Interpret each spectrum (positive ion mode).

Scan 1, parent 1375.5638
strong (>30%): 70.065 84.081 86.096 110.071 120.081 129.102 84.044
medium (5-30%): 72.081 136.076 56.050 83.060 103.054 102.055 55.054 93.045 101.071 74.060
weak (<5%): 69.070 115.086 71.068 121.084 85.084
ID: Low-mass fragments fit 136.076 C8H10NO+, 129.102 C6H13N2O+, 120.081 C8H10N+, 110.071 C5H8N3+, 103.054 C8H7+, 102.055 C4H8NO2+, 101.071 C4H9N2O+, 93.045 C5H5N2+, 86.096 C5H12N+, 84.081 C5H10N+, 84.044 C4H6NO+, 83.060 C4H7N2+, 74.060 C3H8NO+, 72.081 C4H10N+, 70.065 C4H8N+, 56.050 C3H6N+, 55.054 C4H7+. Possible markers: 136.076 (tyrosine immonium), 120.081 (phenylalanine immonium), 110.071 (histidine immonium). No formula scored well. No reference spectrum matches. Observed at 5.1 min.

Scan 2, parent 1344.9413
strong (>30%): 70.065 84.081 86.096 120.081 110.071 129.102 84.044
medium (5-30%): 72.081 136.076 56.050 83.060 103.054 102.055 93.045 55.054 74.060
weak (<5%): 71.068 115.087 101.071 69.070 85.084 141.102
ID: Low-mass fragments fit 136.076 C8H10NO+, 129.102 C6H13N2O+, 120.081 C8H10N+, 110.071 C5H8N3+, 103.054 C8H7+, 102.055 C4H8NO2+, 93.045 C5H5N2+, 86.096 C5H12N+, 84.081 C5H10N+, 84.044 C4H6NO+, 83.060 C4H7N2+, 74.060 C3H8NO+, 72.081 C4H10N+, 70.065 C4H8N+, 56.050 C3H6N+, 55.054 C4H7+. Possible markers: 136.076 (tyrosine immonium), 120.081 (phenylalanine immonium), 110.071 (histidine immonium). No formula scored well. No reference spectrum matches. Observed at 5.2 min.

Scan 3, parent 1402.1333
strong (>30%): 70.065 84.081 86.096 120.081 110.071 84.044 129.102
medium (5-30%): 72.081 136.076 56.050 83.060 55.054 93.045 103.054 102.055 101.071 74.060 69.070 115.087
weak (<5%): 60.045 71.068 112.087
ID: Low-mass fragments fit 136.076 C8H10NO+, 129.102 C6H13N2O+, 120.081 C8H10N+, 115.087 C5H11N2O+, 110.071 C5H8N3+, 103.054 C8H7+, 102.055 C4H8NO2+, 101.071 C4H9N2O+, 93.045 C5H5N2+, 86.096 C5H12N+, 84.081 C5H10N+, 84.044 C4H6NO+, 83.060 C4H7N2+, 74.060 C3H8NO+, 72.081 C4H10N+, 70.065 C4H8N+, 69.070 C5H9+, 56.050 C3H6N+, 55.054 C4H7+. Possible markers: 136.076 (tyrosine immonium), 120.081 (phenylalanine immonium), 110.071 (histidine immonium). No formula scored well. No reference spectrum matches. Observed at 5.2 min.

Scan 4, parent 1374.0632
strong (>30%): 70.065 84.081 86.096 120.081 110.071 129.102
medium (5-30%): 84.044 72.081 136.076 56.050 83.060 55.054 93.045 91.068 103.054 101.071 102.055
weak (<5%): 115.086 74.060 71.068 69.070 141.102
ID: Low-mass fragments fit 136.076 C8H10NO+, 129.102 C6H13N2O+, 120.081 C8H10N+, 110.071 C5H8N3+, 103.054 C8H7+, 102.055 C4H8NO2+, 101.071 C4H9N2O+, 93.045 C5H5N2+, 86.096 C5H12N+, 84.081 C5H10N+, 84.044 C4H6NO+, 83.060 C4H7N2+, 72.081 C4H10N+, 70.065 C4H8N+, 56.050 C3H6N+, 55.054 C4H7+. Possible markers: 136.076 (tyrosine immonium), 120.081 (phenylalanine immonium), 110.071 (histidine immonium). No formula scored well. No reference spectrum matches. Observed at 5.2 min.

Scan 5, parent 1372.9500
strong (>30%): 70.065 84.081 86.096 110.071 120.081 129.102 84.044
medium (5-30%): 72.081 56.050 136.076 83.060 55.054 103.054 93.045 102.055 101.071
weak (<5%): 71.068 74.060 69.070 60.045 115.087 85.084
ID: Low-mass fragments fit 136.076 C8H10NO+, 129.102 C6H13N2O+, 120.081 C8H10N+, 110.071 C5H8N3+, 103.054 C8H7+, 102.055 C4H8NO2+, 101.071 C4H9N2O+, 93.045 C5H5N2+, 86.096 C5H12N+, 84.081 C5H10N+, 84.044 C4H6NO+, 83.060 C4H7N2+, 72.081 C4H10N+, 70.065 C4H8N+, 56.050 C3H6N+, 55.054 C4H7+. Possible markers: 136.076 (tyrosine immonium), 120.081 (phenylalanine immonium), 110.071 (histidine immonium). No formula scored well. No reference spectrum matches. Observed at 5.2 min.

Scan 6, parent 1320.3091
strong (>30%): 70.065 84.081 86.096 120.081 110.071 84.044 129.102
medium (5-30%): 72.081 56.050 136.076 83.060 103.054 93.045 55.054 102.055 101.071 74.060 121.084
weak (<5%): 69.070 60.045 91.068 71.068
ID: Low-mass fragments fit 136.076 C8H10NO+, 129.102 C6H13N2O+, 120.081 C8H10N+, 110.071 C5H8N3+, 103.054 C8H7+, 102.055 C4H8NO2+, 101.071 C4H9N2O+, 93.045 C5H5N2+, 86.096 C5H12N+, 84.081 C5H10N+, 84.044 C4H6NO+, 83.060 C4H7N2+, 74.060 C3H8NO+, 72.081 C4H10N+, 70.065 C4H8N+, 56.050 C3H6N+, 55.054 C4H7+. Possible markers: 136.076 (tyrosine immonium), 120.081 (phenylalanine immonium), 110.071 (histidine immonium). No formula scored well. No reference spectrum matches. Observed at 5.2 min.

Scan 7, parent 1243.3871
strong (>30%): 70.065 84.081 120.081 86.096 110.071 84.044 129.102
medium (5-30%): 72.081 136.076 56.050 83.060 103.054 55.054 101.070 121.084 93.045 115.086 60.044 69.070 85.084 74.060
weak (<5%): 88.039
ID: Low-mass fragments fit 136.076 C8H10NO+, 129.102 C6H13N2O+, 120.081 C8H10N+, 115.086 C5H11N2O+, 110.071 C5H8N3+, 103.054 C8H7+, 101.070 C4H9N2O+, 93.045 C5H5N2+, 86.096 C5H12N+, 84.081 C5H10N+, 84.044 C4H6NO+, 83.060 C4H7N2+, 74.060 C3H8NO+, 72.081 C4H10N+, 70.065 C4H8N+, 69.070 C5H9+, 60.044 C2H6NO+, 56.050 C3H6N+, 55.054 C4H7+. Possible markers: 136.076 (tyrosine immonium), 120.081 (phenylalanine immonium), 110.071 (histidine immonium). No formula scored well. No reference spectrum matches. Observed at 5.2 min.

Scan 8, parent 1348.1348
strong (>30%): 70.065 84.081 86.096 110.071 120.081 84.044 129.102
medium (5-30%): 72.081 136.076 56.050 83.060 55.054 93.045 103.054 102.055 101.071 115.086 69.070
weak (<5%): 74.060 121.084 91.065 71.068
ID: Low-mass fragments fit 136.076 C8H10NO+, 129.102 C6H13N2O+, 120.081 C8H10N+, 115.086 C5H11N2O+, 110.071 C5H8N3+, 103.054 C8H7+, 102.055 C4H8NO2+, 101.071 C4H9N2O+, 93.045 C5H5N2+, 86.096 C5H12N+, 84.081 C5H10N+, 84.044 C4H6NO+, 83.060 C4H7N2+, 72.081 C4H10N+, 70.065 C4H8N+, 69.070 C5H9+, 56.050 C3H6N+, 55.054 C4H7+. Possible markers: 136.076 (tyrosine immonium), 120.081 (phenylalanine immonium), 110.071 (histidine immonium). No formula scored well. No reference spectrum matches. Observed at 5.2 min.

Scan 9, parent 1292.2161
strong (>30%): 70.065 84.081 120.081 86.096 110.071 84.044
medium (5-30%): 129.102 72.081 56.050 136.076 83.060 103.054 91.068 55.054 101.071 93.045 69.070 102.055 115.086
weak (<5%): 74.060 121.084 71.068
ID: Low-mass fragments fit 136.076 C8H10NO+, 129.102 C6H13N2O+, 120.081 C8H10N+, 115.086 C5H11N2O+, 110.071 C5H8N3+, 103.054 C8H7+, 102.055 C4H8NO2+, 101.071 C4H9N2O+, 93.045 C5H5N2+, 86.096 C5H12N+, 84.081 C5H10N+, 84.044 C4H6NO+, 83.060 C4H7N2+, 72.081 C4H10N+, 70.065 C4H8N+, 69.070 C5H9+, 56.050 C3H6N+, 55.054 C4H7+. Possible markers: 136.076 (tyrosine immonium), 120.081 (phenylalanine immonium), 110.071 (histidine immonium). No formula scored well. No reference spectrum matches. Observed at 5.2 min.

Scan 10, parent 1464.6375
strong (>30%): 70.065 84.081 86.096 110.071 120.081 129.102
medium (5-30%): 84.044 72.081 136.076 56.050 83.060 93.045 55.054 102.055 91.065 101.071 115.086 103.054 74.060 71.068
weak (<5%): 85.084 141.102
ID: Low-mass fragments fit 136.076 C8H10NO+, 129.102 C6H13N2O+, 120.081 C8H10N+, 115.086 C5H11N2O+, 110.071 C5H8N3+, 103.054 C8H7+, 102.055 C4H8NO2+, 101.071 C4H9N2O+, 93.045 C5H5N2+, 86.096 C5H12N+, 84.081 C5H10N+, 84.044 C4H6NO+, 83.060 C4H7N2+, 74.060 C3H8NO+, 72.081 C4H10N+, 70.065 C4H8N+, 56.050 C3H6N+, 55.054 C4H7+. Possible markers: 136.076 (tyrosine immonium), 120.081 (phenylalanine immonium), 110.071 (histidine immonium). No formula scored well. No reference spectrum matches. Observed at 5.2 min.

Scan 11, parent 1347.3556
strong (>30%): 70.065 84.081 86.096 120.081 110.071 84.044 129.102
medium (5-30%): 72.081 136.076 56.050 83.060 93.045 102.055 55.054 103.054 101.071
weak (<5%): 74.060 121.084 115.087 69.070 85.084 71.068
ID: Low-mass fragments fit 136.076 C8H10NO+, 129.102 C6H13N2O+, 120.081 C8H10N+, 110.071 C5H8N3+, 103.054 C8H7+, 102.055 C4H8NO2+, 101.071 C4H9N2O+, 93.045 C5H5N2+, 86.096 C5H12N+, 84.081 C5H10N+, 84.044 C4H6NO+, 83.060 C4H7N2+, 72.081 C4H10N+, 70.065 C4H8N+, 56.050 C3H6N+, 55.054 C4H7+. Possible markers: 136.076 (tyrosine immonium), 120.081 (phenylalanine immonium), 110.071 (histidine immonium). No formula scored well. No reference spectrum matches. Observed at 5.2 min.

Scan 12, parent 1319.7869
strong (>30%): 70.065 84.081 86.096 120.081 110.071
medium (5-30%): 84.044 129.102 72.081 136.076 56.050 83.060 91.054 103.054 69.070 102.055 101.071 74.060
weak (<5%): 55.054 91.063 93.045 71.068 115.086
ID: Low-mass fragments fit 136.076 C8H10NO+, 129.102 C6H13N2O+, 120.081 C8H10N+, 110.071 C5H8N3+, 103.054 C8H7+, 102.055 C4H8NO2+, 101.071 C4H9N2O+, 91.054 C7H7+, 86.096 C5H12N+, 84.081 C5H10N+, 84.044 C4H6NO+, 83.060 C4H7N2+, 74.060 C3H8NO+, 72.081 C4H10N+, 70.065 C4H8N+, 69.070 C5H9+, 56.050 C3H6N+. Possible markers: 136.076 (tyrosine immonium), 120.081 (phenylalanine immonium), 110.071 (histidine immonium). No formula scored well. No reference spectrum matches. Observed at 5.2 min.

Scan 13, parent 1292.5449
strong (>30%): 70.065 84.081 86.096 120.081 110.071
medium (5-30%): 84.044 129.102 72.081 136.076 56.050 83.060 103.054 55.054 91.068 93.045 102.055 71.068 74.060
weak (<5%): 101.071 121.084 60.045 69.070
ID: Low-mass fragments fit 136.076 C8H10NO+, 129.102 C6H13N2O+, 120.081 C8H10N+, 110.071 C5H8N3+, 103.054 C8H7+, 102.055 C4H8NO2+, 93.045 C5H5N2+, 86.096 C5H12N+, 84.081 C5H10N+, 84.044 C4H6NO+, 83.060 C4H7N2+, 74.060 C3H8NO+, 72.081 C4H10N+, 70.065 C4H8N+, 56.050 C3H6N+, 55.054 C4H7+. Possible markers: 136.076 (tyrosine immonium), 120.081 (phenylalanine immonium), 110.071 (histidine immonium). No formula scored well. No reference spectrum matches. Observed at 5.2 min.

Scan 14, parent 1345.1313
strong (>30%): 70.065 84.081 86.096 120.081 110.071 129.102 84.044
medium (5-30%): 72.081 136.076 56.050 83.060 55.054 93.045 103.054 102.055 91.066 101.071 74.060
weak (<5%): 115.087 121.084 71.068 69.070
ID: Low-mass fragments fit 136.076 C8H10NO+, 129.102 C6H13N2O+, 120.081 C8H10N+, 110.071 C5H8N3+, 103.054 C8H7+, 102.055 C4H8NO2+, 101.071 C4H9N2O+, 93.045 C5H5N2+, 86.096 C5H12N+, 84.081 C5H10N+, 84.044 C4H6NO+, 83.060 C4H7N2+, 74.060 C3H8NO+, 72.081 C4H10N+, 70.065 C4H8N+, 56.050 C3H6N+, 55.054 C4H7+. Possible markers: 136.076 (tyrosine immonium), 120.081 (phenylalanine immonium), 110.071 (histidine immonium). No formula scored well. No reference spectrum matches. Observed at 5.2 min.

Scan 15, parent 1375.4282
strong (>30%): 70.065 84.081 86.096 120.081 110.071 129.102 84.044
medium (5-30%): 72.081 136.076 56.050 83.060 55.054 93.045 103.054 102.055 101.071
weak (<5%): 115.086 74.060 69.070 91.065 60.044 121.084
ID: Low-mass fragments fit 136.076 C8H10NO+, 129.102 C6H13N2O+, 120.081 C8H10N+, 110.071 C5H8N3+, 103.054 C8H7+, 102.055 C4H8NO2+, 101.071 C4H9N2O+, 93.045 C5H5N2+, 86.096 C5H12N+, 84.081 C5H10N+, 84.044 C4H6NO+, 83.060 C4H7N2+, 72.081 C4H10N+, 70.065 C4H8N+, 56.050 C3H6N+, 55.054 C4H7+. Possible markers: 136.076 (tyrosine immonium), 120.081 (phenylalanine immonium), 110.071 (histidine immonium). No formula scored well. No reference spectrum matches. Observed at 5.2 min.

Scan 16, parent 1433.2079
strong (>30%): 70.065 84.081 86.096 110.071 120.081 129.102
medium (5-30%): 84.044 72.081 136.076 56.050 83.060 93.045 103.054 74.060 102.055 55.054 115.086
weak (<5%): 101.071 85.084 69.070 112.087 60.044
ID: Low-mass fragments fit 136.076 C8H10NO+, 129.102 C6H13N2O+, 120.081 C8H10N+, 115.086 C5H11N2O+, 110.071 C5H8N3+, 103.054 C8H7+, 102.055 C4H8NO2+, 93.045 C5H5N2+, 86.096 C5H12N+, 84.081 C5H10N+, 84.044 C4H6NO+, 83.060 C4H7N2+, 74.060 C3H8NO+, 72.081 C4H10N+, 70.065 C4H8N+, 56.050 C3H6N+, 55.054 C4H7+. Possible markers: 136.076 (tyrosine immonium), 120.081 (phenylalanine immonium), 110.071 (histidine immonium). No formula scored well. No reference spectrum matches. Observed at 5.2 min.

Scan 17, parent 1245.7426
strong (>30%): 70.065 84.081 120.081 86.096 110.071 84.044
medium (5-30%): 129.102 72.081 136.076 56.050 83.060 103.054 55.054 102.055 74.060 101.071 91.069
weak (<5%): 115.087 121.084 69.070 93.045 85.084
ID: Low-mass fragments fit 136.076 C8H10NO+, 129.102 C6H13N2O+, 120.081 C8H10N+, 110.071 C5H8N3+, 103.054 C8H7+, 102.055 C4H8NO2+, 101.071 C4H9N2O+, 86.096 C5H12N+, 84.081 C5H10N+, 84.044 C4H6NO+, 83.060 C4H7N2+, 74.060 C3H8NO+, 72.081 C4H10N+, 70.065 C4H8N+, 56.050 C3H6N+, 55.054 C4H7+. Possible markers: 136.076 (tyrosine immonium), 120.081 (phenylalanine immonium), 110.071 (histidine immonium). No formula scored well. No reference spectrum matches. Observed at 5.2 min.

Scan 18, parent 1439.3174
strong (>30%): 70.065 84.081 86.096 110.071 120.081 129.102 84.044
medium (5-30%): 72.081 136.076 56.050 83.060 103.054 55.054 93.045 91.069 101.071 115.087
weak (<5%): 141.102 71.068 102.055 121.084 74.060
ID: Low-mass fragments fit 136.076 C8H10NO+, 129.102 C6H13N2O+, 120.081 C8H10N+, 115.087 C5H11N2O+, 110.071 C5H8N3+, 103.054 C8H7+, 101.071 C4H9N2O+, 93.045 C5H5N2+, 86.096 C5H12N+, 84.081 C5H10N+, 84.044 C4H6NO+, 83.060 C4H7N2+, 72.081 C4H10N+, 70.065 C4H8N+, 56.050 C3H6N+, 55.054 C4H7+. Possible markers: 136.076 (tyrosine immonium), 120.081 (phenylalanine immonium), 110.071 (histidine immonium). No formula scored well. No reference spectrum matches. Observed at 5.2 min.

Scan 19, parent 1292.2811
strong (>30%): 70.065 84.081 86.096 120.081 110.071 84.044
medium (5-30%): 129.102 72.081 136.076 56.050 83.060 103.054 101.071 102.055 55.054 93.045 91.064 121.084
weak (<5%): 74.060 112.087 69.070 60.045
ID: Low-mass fragments fit 136.076 C8H10NO+, 129.102 C6H13N2O+, 120.081 C8H10N+, 110.071 C5H8N3+, 103.054 C8H7+, 102.055 C4H8NO2+, 101.071 C4H9N2O+, 93.045 C5H5N2+, 86.096 C5H12N+, 84.081 C5H10N+, 84.044 C4H6NO+, 83.060 C4H7N2+, 72.081 C4H10N+, 70.065 C4H8N+, 56.050 C3H6N+, 55.054 C4H7+. Possible markers: 136.076 (tyrosine immonium), 120.081 (phenylalanine immonium), 110.071 (histidine immonium). No formula scored well. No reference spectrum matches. Observed at 5.2 min.

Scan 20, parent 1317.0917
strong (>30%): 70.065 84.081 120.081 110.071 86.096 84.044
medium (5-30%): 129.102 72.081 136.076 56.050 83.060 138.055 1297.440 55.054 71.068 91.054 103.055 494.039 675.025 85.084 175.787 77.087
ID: Low-mass fragments fit 138.055 C7H8NO2+, 136.076 C8H10NO+, 129.102 C6H13N2O+, 120.081 C8H10N+, 110.071 C5H8N3+, 91.054 C7H7+, 86.096 C5H12N+, 84.081 C5H10N+, 84.044 C4H6NO+, 83.060 C4H7N2+, 72.081 C4H10N+, 70.065 C4H8N+, 56.050 C3H6N+, 55.054 C4H7+. Possible markers: 136.076 (tyrosine immonium), 120.081 (phenylalanine immonium), 110.071 (histidine immonium). No formula scored well. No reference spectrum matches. Observed at 5.2 min.

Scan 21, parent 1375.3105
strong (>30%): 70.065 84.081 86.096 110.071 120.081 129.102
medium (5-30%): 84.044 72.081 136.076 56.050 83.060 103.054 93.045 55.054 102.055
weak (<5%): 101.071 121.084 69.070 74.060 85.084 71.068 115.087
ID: Low-mass fragments fit 136.076 C8H10NO+, 129.102 C6H13N2O+, 120.081 C8H10N+, 110.071 C5H8N3+, 103.054 C8H7+, 102.055 C4H8NO2+, 93.045 C5H5N2+, 86.096 C5H12N+, 84.081 C5H10N+, 84.044 C4H6NO+, 83.060 C4H7N2+, 72.081 C4H10N+, 70.065 C4H8N+, 56.050 C3H6N+, 55.054 C4H7+. Possible markers: 136.076 (tyrosine immonium), 120.081 (phenylalanine immonium), 110.071 (histidine immonium). No formula scored well. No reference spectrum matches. Observed at 5.2 min.

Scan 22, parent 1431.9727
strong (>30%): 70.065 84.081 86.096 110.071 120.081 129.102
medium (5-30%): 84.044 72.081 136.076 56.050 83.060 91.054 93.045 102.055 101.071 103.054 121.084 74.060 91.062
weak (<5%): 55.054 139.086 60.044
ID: Low-mass fragments fit 136.076 C8H10NO+, 129.102 C6H13N2O+, 120.081 C8H10N+, 110.071 C5H8N3+, 103.054 C8H7+, 102.055 C4H8NO2+, 101.071 C4H9N2O+, 93.045 C5H5N2+, 91.054 C7H7+, 86.096 C5H12N+, 84.081 C5H10N+, 84.044 C4H6NO+, 83.060 C4H7N2+, 74.060 C3H8NO+, 72.081 C4H10N+, 70.065 C4H8N+, 56.050 C3H6N+. Possible markers: 136.076 (tyrosine immonium), 120.081 (phenylalanine immonium), 110.071 (histidine immonium). No formula scored well. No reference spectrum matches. Observed at 5.3 min.

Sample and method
Species: Mus musculus
Mass spectrometer: Q Exactive
Preparation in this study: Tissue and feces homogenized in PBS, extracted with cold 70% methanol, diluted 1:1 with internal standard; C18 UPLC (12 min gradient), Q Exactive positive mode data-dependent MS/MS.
Material: blood serum
Extract: 70% methanol
Data set: BAAT knockout mouse metabolome
